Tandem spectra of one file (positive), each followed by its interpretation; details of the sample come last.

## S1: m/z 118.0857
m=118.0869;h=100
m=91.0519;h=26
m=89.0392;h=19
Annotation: Composition C5H12NO2+; not identified further. May be an in-source fragment. It comes off at 313 s.

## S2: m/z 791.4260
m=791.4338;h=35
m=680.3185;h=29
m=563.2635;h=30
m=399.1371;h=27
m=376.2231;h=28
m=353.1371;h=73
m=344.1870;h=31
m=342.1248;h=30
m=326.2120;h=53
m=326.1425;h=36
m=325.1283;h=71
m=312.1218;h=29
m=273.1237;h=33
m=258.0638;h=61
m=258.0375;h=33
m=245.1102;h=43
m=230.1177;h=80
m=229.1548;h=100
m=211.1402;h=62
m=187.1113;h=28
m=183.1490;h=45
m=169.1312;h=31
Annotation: No confident formula. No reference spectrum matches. It comes off at 262 s.

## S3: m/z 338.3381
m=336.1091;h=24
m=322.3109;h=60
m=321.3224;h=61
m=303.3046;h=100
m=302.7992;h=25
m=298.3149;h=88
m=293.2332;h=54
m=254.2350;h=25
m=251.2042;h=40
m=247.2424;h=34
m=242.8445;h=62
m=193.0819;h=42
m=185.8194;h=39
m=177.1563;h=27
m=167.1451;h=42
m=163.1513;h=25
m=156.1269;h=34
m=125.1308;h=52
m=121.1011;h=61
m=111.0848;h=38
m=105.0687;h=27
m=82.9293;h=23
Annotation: Composition C22H44NO+; not identified further. A better scan would help confirm this. It comes off at 505 s.

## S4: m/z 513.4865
m=304.1242;h=4
m=302.2115;h=8
m=301.2148;h=10
m=275.2615;h=8
m=275.2242;h=5 C15H31O4+
m=258.2506;h=14
m=257.2464;h=82 C16H33O2+
m=257.1900;h=8
m=241.2396;h=4
m=240.2402;h=27
m=239.2338;h=100 C16H31O+
m=239.1837;h=5
m=233.1024;h=5
m=223.9709;h=5
m=165.1639;h=6 C12H21+
m=155.1572;h=5
m=151.1437;h=5
m=142.1644;h=5
m=111.1112;h=5
m=110.1057;h=8
m=96.0881;h=9
m=95.0843;h=15 C7H11+
Annotation: Composition C32H65O4+; not identified further. A better scan would help confirm this. It comes off at 460 s.

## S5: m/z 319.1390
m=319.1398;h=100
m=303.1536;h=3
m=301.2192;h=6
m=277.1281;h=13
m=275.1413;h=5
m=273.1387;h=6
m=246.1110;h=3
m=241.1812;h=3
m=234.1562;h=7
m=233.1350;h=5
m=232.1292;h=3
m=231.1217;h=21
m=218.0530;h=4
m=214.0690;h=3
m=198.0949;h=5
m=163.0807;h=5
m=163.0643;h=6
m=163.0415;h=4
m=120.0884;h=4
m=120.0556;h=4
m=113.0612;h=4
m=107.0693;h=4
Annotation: Losses from the precursor: C2H2O to 277.1281. Fragments with one fitting formula: 113.0612 C6H9O2+, 107.0693 C4H11O3+. No confident formula. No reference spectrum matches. It comes off at 228 s.

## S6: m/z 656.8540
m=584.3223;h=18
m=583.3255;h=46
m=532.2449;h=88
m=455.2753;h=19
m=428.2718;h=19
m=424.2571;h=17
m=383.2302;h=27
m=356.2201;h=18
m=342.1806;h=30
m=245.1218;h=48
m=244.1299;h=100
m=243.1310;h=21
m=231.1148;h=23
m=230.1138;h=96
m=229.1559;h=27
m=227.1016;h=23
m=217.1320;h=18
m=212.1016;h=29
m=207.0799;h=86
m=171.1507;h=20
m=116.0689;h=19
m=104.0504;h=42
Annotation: Fragments with one fitting formula: 171.1507 C9H19N2O+, 116.0689 C5H10NO2+. No confident formula. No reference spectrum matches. It comes off at 217 s.

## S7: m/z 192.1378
m=192.1376;h=100 C12H18NO+ precursor
m=175.1319;h=1
m=174.1275;h=3 C12H16N+ loss of H2O
m=106.0719;h=2
m=105.0698;h=21 C8H9+ loss of C4H9NO
m=103.0541;h=1
Annotation: Likely formula C12H17NO ([M+H]+, ion C12H18NO+). Class: Benzene and substituted derivatives. It comes off at 103 s.

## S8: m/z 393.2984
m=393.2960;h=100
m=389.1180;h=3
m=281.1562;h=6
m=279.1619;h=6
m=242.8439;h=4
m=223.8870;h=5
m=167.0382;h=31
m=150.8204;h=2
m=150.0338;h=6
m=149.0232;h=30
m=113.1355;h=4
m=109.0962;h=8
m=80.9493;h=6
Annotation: Best ion formula, uncertain: C24H41O4+. It comes off at 506 s.

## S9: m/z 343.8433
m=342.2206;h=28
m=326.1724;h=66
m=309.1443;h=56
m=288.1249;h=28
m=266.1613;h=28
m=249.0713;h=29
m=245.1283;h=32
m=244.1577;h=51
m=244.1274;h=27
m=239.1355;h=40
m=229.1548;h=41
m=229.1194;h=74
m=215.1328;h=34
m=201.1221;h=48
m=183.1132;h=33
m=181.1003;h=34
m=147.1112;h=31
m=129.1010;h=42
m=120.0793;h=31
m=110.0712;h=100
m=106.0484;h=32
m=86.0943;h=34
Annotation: Fragments with one fitting formula: 106.0484 C3H8NO3+. No confident formula. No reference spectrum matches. It comes off at 81 s.

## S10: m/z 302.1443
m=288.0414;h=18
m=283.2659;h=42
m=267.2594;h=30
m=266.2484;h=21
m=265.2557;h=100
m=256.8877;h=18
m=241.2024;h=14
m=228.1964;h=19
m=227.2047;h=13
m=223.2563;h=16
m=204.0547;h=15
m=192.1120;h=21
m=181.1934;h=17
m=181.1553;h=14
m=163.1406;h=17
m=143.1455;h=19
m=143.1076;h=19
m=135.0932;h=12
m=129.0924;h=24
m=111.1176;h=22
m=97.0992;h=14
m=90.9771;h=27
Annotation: Fragments with one fitting formula: 129.0924 C7H13O2+, 111.1176 C8H15+, 97.0992 C7H13+. No confident formula. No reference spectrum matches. It comes off at 382 s.

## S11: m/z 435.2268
m=435.2269;h=100 C18H35N4O6S+ precursor
m=371.2265;h=6 C17H31N4O5+ loss of CH4OS
m=326.1830;h=5
m=318.1428;h=9
m=298.1745;h=24 C14H24N3O4+ loss of C4H11NO2S
m=280.1615;h=7
m=264.1444;h=5
m=263.1361;h=6 C9H19N4O5+ loss of C9H16OS
m=261.1253;h=37 C11H21N2O3S+ loss of C7H14N2O3
m=252.1716;h=5
m=244.1321;h=7 C15H18NO2+ loss of C3H17N3O4S
m=243.1322;h=5
m=234.1325;h=13
m=233.1308;h=67
m=215.1326;h=9 C9H19N4S+
m=197.1294;h=14 C10H17N2O2+
m=187.1098;h=10
m=173.1317;h=10 C13H17+
m=171.1189;h=6 C10H19S+
m=169.1328;h=27 C9H17N2O+
m=143.1173;h=6 C7H15N2O+
m=141.1015;h=5 C7H13N2O+
Annotation: Best ion formula, uncertain: C18H35N4O6S+. Another ion of the same compound would help confirm this. It comes off at 137 s.

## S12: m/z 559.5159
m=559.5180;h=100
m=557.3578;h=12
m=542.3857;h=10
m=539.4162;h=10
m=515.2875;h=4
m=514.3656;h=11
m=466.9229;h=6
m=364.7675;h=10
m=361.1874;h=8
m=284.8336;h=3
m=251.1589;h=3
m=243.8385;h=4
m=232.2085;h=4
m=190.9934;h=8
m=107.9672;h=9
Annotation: Composition C34H68N2NaO2+; not identified further. Another ion of the same compound would help confirm this. It comes off at 505 s.

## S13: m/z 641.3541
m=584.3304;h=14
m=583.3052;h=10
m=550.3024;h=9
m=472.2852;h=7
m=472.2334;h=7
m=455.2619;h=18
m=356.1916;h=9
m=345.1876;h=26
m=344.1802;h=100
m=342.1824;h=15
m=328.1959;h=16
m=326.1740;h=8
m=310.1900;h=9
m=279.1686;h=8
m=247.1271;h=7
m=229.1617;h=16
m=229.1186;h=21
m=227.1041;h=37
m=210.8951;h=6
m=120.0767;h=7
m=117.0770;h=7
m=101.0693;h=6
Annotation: Fragments with one fitting formula: 101.0693 C4H9N2O+. No confident formula. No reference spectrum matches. It comes off at 275 s.

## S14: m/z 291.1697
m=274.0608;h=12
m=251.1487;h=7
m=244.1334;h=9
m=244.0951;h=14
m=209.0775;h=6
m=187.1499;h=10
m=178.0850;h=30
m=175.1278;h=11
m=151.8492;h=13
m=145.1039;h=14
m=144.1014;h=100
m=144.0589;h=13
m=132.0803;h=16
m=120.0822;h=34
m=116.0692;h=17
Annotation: Candidate ion formulas, none certain: C16H23N2O3+ 0.68. If right, neutral C16H22N2O3, [M+H]+. If C16H23N2O3+: main product ions: 244.1334 C15H18NO2+, 187.1499 C14H19+, 178.0850 C10H12NO2+, 144.1014 C7H14NO2+, 132.0803 C9H10N+, 120.0822 C8H10N+, 116.0692 C5H10NO2+. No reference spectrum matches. It comes off at 205 s.

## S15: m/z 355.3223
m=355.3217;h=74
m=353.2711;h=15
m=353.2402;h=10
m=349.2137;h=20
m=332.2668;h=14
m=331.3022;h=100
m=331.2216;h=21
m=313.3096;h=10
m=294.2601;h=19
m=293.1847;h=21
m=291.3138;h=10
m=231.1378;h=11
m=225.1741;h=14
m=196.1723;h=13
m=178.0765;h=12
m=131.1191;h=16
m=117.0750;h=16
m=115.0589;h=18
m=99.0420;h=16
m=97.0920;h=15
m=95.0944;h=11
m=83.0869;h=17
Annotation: Losses from the precursor: C2H2O to 313.3096. Fragments with one fitting formula: 83.0869 C6H11+. No confident formula. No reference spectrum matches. It comes off at 462 s.

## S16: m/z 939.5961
m=939.5984;h=100 C56H84NaO10+ precursor
m=937.5875;h=6
m=747.1501;h=6
m=639.3965;h=10
m=638.2560;h=5
m=603.6605;h=5
m=599.2856;h=5
m=574.9775;h=4
m=529.3028;h=5
m=528.2865;h=4
m=527.2727;h=7
m=472.2368;h=5
m=421.2686;h=4
m=409.9182;h=5
m=366.8318;h=4
m=362.2298;h=4
m=311.1197;h=7
m=303.1900;h=8 C17H28NaO3+
m=294.2135;h=7
m=219.1817;h=6
m=209.9658;h=4
m=204.1504;h=5
Annotation: [M+Na]+ of C56H84O10; best candidate, uncertain: CC(C)(C)c1cc(CCC(=O)OCC(CO)(COC(=O)CCc2cc(C(C)(C)C)c(O)c(C(C)(C)C)c2)COC(=O)CCc2cc(C(C)(C)C)c(O)c(C(C)(C)C)c2)cc(C(C)(C)C)c1O. Another ion of the same compound would help confirm this. It comes off at 527 s.

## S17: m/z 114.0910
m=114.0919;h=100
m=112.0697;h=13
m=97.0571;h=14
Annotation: Best ion formula, uncertain: C6H12NO+. Another ion of the same compound would help confirm this. It comes off at 566 s.

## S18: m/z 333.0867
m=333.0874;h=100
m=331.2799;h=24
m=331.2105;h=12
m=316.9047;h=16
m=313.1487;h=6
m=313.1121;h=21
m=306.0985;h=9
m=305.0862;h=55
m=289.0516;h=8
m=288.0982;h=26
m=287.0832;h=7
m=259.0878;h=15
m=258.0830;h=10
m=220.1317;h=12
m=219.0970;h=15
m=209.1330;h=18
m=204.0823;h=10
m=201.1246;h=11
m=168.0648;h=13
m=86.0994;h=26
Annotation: Losses from the precursor: CH2O2 to 287.0832, C2H2O3 to 259.0878. No confident formula. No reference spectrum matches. It comes off at 269 s.

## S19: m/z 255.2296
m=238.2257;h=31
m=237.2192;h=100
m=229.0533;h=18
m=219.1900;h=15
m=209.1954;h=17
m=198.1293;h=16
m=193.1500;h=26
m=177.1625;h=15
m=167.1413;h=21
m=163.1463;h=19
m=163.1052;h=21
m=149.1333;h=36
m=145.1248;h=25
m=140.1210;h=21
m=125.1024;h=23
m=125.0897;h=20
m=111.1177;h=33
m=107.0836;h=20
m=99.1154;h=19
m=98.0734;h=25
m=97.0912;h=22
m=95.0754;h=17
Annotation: Likely formula C16H30O2 ([M+H]+, ion C16H31O2+). It comes off at 346 s.

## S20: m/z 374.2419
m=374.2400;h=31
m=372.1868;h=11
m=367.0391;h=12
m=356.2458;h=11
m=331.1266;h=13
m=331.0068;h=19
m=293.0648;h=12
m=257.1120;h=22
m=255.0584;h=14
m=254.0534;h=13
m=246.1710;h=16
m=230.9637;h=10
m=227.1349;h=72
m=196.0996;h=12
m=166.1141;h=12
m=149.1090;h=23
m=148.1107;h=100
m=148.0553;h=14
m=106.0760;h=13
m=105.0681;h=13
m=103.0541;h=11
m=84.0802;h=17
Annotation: Fragments with one fitting formula: 84.0802 C5H10N+. Often a marker: 84.0802 (lysine or pipecolate immonium); isomers are possible. No confident formula. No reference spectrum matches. It comes off at 284 s.

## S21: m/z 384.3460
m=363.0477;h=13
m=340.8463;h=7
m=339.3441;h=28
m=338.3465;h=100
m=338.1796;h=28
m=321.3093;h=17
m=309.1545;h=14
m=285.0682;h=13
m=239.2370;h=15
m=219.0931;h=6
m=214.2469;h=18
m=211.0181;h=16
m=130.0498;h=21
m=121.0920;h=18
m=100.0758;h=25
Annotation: Best ion formula, uncertain: C23H46NO3+. Much of the strong signal is not assigned to this ion. It comes off at 467 s.

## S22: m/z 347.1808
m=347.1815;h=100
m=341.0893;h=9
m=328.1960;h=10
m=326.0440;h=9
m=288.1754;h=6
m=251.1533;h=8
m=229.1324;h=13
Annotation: Best ion formula, uncertain: C18H28NaO5+. Another ion of the same compound would help confirm this. It comes off at 338 s.

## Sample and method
Source: Staphylococcus epidermidis
Mass spectrometer: maXis
Preparation in this study: Cultures in Tryptic Soy Broth, freeze-thawed to lyse cells, supernatant cleaned with Phree phospholipid removal plate using methanol, dried, resuspended in methanol with internal standard; LC-MS/MS on maXis qTOF.
Sample: extract: methanol; medium: Tryptic Soy Broth; setting: healthy human skin isolate; material: bacterial culture supernatant extract
Dataset: Staphylococcus healthy skin isolates
